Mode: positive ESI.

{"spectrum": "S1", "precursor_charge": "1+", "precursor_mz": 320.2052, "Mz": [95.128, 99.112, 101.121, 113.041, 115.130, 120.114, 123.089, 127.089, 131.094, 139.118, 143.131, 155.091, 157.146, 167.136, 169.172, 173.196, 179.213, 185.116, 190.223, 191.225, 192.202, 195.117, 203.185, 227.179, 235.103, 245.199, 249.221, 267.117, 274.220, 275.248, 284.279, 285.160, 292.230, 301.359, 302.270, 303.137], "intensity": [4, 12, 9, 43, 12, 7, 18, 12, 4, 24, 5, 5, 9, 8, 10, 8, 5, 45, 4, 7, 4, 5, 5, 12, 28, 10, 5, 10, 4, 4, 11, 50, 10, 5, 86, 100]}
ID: Ion formula probably C15H30NO6+. A better scan would help confirm this. Some main peaks are unassigned, so the spectrum may be mixed. Retention 3.3 min.

{"spectrum": "S2", "precursor_charge": "1+", "precursor_mz": 281.2459, "Mz": [147.105, 165.156, 169.184, 179.160, 197.142, 205.198, 221.235, 223.264, 245.240, 253.194, 263.236], "intensity": [4, 3, 4, 3, 4, 3, 6, 4, 18, 4, 100], "label": ["", "", "", "", "", "", "", "", "", "", "C18H31O+"]}
ID: C18H33O2+; most likely C18H32O2 as [M+H]+. No structure assigned. Retention 3.3 min.
Ranked candidates for C18H32O2 [M+H]+: Chaulmoogric Acid, O=C(O)CCCCCCCCCCCCC1C=CCC1 0.07 | CC(=O)CCC1C(C)CCC2(O)C(C)(C)CCCC12C 0.05 | other 0.88

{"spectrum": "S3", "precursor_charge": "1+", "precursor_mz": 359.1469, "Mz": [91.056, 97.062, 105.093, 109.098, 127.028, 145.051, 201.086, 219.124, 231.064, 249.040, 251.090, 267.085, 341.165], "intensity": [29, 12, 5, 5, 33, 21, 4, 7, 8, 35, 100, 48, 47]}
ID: The ion is C20H23O6+. A better scan would help confirm this. Retention 3.3 min.

{"spectrum": "S4", "precursor_mz": 608.3855, "Mz": [99.043, 131.070, 133.085, 175.096, 177.111, 221.138, 440.205, 495.264, 496.267, 552.330, 591.356], "intensity": [3, 7, 100, 5, 30, 5, 7, 3, 10, 6, 5], "label": ["", "C6H11O3+", "C6H13O3+", "C8H15O4+", "C8H17O4+", "C10H21O5+", "", "", "", "", "C26H55O14+"]}
ID: [M+NH4]+ of C26H54O14; best candidate, uncertain: HO-PEG13-OH, OCCOCCOCCOCCOCCOCCOCCOCCOCCOCCOCCOCCOCCO. Likely class: Organooxygen compounds. Retention 3.3 min.
Ranked candidates for C26H54O14 [M+NH4]+: HO-PEG13-OH, OCCOCCOCCOCCOCCOCCOCCOCCOCCOCCOCCOCCOCCO 0.59 | other 0.41

{"spectrum": "S5", "precursor_charge": "1+", "precursor_mz": 648.3785, "Mz": [97.064, 99.043, 111.044, 113.059, 115.075, 125.059, 129.054, 131.070, 133.085, 137.059, 151.096, 155.070, 173.080, 175.096, 177.111, 185.117, 195.122, 199.096, 217.107, 239.148, 243.122, 261.133, 287.148, 305.158], "intensity": [5, 28, 18, 6, 6, 10, 8, 11, 100, 5, 3, 29, 12, 6, 22, 5, 5, 7, 4, 3, 4, 5, 5, 5], "label": ["C6H9O+", "C5H7O2+", "C6H7O2+", "C6H9O2+", "C6H11O2+", "C7H9O2+", "C6H9O3+", "C6H11O3+", "C6H13O3+", "C8H9O2+", "", "C8H11O3+", "C8H13O4+", "C8H15O4+", "C8H17O4+", "C10H17O3+", "C8H19O5+", "C10H15O4+", "", "", "C12H19O5+", "C12H21O6+", "C14H23O6+", "C14H25O7+"]}
ID: C28H58NO15+; most likely C28H54O15 as [M+NH4]+. No structure assigned. Retention 3.4 min.

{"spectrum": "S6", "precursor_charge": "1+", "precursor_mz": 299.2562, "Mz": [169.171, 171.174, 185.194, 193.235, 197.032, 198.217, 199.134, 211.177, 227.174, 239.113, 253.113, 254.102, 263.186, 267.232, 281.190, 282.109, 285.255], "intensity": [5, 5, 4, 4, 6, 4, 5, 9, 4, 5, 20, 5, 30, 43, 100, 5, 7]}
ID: Ion formula probably C18H35O3+. Some main peaks are unassigned, so the spectrum may be mixed. Retention 3.3 min.

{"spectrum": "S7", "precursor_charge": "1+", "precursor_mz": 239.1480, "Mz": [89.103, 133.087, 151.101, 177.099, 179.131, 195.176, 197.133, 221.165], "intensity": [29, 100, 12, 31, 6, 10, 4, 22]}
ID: The ion is C10H23O6+. A better scan would help confirm this. Retention 3.2 min.

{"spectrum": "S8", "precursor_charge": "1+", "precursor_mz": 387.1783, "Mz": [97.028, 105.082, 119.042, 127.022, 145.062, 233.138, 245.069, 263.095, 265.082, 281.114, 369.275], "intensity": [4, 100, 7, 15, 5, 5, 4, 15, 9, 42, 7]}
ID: Ion formula probably C22H27O6+. A better scan would help confirm this. Some main peaks are unassigned, so the spectrum may be mixed. Retention 3.4 min.

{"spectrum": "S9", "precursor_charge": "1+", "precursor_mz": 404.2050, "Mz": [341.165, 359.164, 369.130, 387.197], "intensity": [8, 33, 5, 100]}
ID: The ion is C22H30NO6+. A better scan would help confirm this. Some main peaks are unassigned, so the spectrum may be mixed. Retention 3.4 min.

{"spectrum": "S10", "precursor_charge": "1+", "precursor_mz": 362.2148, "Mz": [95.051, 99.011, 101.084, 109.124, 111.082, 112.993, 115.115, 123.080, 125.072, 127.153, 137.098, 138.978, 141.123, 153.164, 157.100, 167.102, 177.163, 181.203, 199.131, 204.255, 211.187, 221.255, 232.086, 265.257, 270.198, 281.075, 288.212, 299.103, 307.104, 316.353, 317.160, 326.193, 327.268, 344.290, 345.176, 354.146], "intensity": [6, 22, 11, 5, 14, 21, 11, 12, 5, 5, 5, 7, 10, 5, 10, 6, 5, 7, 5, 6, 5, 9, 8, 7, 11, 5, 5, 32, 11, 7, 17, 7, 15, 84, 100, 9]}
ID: Ion formula probably C17H32NO7+. A better scan would help confirm this. Retention 3.3 min.

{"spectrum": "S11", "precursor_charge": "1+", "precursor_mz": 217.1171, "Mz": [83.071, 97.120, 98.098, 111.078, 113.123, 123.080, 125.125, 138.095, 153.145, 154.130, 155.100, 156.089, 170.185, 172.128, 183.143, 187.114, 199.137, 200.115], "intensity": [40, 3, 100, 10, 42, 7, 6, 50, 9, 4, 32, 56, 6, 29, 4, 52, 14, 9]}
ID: Ion formula probably C9H17N2O4+. Some main peaks are unassigned, so the spectrum may be mixed. Retention 3.2 min.

{"spectrum": "S12", "precursor_charge": "1+", "precursor_mz": 604.3544, "Mz": [95.048, 95.085, 97.064, 99.043, 101.059, 103.039, 109.064, 109.100, 111.044, 111.080, 113.059, 115.075, 117.090, 123.080, 125.059, 127.075, 129.054, 131.070, 133.085, 137.059, 151.096, 155.070, 169.086, 173.080, 175.096, 177.111, 195.122, 199.096, 243.122, 287.146], "intensity": [8, 5, 15, 50, 6, 4, 7, 3, 36, 6, 13, 6, 3, 9, 20, 5, 11, 12, 100, 9, 4, 35, 4, 13, 6, 15, 4, 5, 4, 5], "label": ["C6H7O+", "C7H11+", "C6H9O+", "C5H7O2+", "C5H9O2+", "", "C7H9O+", "", "C6H7O2+", "C7H11O+", "C6H9O2+", "C6H11O2+", "", "C8H11O+", "C7H9O2+", "C7H11O2+", "C6H9O3+", "C6H11O3+", "C6H13O3+", "C8H9O2+", "", "C8H11O3+", "", "C8H13O4+", "C8H15O4+", "C8H17O4+", "", "C10H15O4+", "", "C14H23O6+"]}
ID: C26H54NO14+; most likely C26H50O14 as [M+NH4]+. No structure assigned. Retention 3.2 min.

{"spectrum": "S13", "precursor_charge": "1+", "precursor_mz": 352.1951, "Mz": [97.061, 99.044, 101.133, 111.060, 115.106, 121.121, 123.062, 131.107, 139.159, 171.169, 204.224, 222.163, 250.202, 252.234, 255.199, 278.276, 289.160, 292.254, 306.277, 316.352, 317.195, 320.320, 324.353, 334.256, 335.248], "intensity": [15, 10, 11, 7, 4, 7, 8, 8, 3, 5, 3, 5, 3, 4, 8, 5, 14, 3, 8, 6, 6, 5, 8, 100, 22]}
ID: Fragments with one fitting formula: 131.107 C7H15O2+, 99.044 C5H7O2+. Retention 3.2 min.

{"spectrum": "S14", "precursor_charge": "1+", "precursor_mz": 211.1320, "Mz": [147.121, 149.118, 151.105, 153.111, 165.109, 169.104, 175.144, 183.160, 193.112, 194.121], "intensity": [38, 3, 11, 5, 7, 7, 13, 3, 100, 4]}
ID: The ion is C12H19O3+. A better scan would help confirm this. Some main peaks are unassigned, so the spectrum may be mixed. Retention 3.4 min.

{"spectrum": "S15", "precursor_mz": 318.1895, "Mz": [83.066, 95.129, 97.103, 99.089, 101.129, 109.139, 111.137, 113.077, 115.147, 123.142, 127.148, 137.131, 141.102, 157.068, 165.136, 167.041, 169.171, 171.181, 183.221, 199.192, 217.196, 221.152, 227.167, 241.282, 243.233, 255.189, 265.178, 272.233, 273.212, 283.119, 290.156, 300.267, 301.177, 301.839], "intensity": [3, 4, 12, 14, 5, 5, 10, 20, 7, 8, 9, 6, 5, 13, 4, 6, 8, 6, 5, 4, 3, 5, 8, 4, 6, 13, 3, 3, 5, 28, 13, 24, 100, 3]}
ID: Ion formula probably C15H28NO6+. A better scan would help confirm this. Some main peaks are unassigned, so the spectrum may be mixed. Retention 3.4 min.

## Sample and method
Organism: Homo sapiens
Mass spectrometer: LTQ Orbitrap Velos
Run details: treatment: icMERS-CoV infection; extract: MPLEx chloroform phase (lipids); material: primary human microvascular endothelial cells; method: lipidomics, positive mode, HSS T3 column, LTQ Orbitrap Velos; time: 36 h
Project: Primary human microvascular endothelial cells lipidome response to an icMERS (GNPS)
Keywords: omics, lipidomics, MERS-CoV
